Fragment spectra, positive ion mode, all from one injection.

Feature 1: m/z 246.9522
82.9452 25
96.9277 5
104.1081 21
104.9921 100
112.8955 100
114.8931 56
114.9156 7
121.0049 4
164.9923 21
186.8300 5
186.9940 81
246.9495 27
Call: Reads as inorganic or metal-containing ion. (p = 0.80). Retention 0.4 min.

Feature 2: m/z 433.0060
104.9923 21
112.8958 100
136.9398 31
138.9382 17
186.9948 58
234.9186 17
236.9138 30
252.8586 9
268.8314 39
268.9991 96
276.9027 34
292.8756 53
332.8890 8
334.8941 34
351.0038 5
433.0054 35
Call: Reads as inorganic or metal-containing ion. (p = 0.80). Retention 0.4 min.

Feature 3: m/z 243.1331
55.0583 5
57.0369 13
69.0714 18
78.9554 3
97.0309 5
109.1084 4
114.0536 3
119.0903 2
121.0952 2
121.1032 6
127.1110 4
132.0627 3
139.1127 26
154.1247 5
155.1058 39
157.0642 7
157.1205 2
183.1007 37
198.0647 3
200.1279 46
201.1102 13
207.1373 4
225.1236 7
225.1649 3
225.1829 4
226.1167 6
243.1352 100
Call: Formula candidates: C11H19N2O4+ 0.93. The first would be C11H18N2O4 as [M+H]+. Assuming C11H19N2O4+: fragment formulas: 225.1236 C11H17N2O3+, 200.1279 C10H18NO3+, 183.1007 C10H15O3+, 155.1058 C9H15O2+, 139.1127 C9H15O+, 127.1110 C8H15O+. Mass differences fit H2O to 225.1236, HNCO to 200.1279. Retention 0.5 min.

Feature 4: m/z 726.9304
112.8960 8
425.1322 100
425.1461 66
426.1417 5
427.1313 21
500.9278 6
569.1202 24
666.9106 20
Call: Likely salt cluster ion: C14H24O18PNa6K2+. A better scan would help confirm this. (p = 0.88). Retention 0.5 min.

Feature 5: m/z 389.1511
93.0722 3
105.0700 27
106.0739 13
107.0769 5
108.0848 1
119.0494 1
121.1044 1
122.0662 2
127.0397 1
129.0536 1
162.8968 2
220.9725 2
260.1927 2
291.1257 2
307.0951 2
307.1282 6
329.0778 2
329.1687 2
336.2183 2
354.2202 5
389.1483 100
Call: Small ions: 127.0397 C6H7O3+, 105.0700 C8H9+. Retention 0.5 min.

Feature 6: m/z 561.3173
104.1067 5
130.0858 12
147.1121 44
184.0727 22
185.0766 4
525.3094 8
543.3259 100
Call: Small ions: 147.1121 C6H15N2O2+, 104.1067 C5H14NO+. Retention 0.7 min.

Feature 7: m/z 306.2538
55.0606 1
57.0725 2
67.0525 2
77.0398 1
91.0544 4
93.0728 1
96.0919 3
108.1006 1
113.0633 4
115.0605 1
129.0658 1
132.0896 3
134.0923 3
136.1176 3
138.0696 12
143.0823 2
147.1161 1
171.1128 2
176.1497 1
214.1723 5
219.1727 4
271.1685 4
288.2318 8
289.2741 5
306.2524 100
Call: Small ions: 147.1161 C11H15+, 91.0544 C7H7+. Often a marker: 91.0544 (benzyl or tropylium); isomers are possible. Retention 0.8 min.

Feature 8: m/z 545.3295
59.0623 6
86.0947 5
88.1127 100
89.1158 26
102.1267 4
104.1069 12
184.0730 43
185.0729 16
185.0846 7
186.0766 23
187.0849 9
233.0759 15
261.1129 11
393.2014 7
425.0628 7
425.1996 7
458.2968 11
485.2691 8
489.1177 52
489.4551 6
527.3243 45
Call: Small ions: 104.1069 C5H14NO+, 88.1127 C5H14N+. Retention 1.0 min.

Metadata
Organism or sample type: Rattus norvegicus
Method: reversed phase LC-QTOF
Genotype: high capacity runner
Feeding state: Fed
Treatment: caloric restriction 40%
Time: 52 weeks of diet
Material: plasma
Data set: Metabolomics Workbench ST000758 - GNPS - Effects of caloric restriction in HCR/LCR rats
Keywords: Metabolomics Workbench, ST000758, MS analysis
Accession: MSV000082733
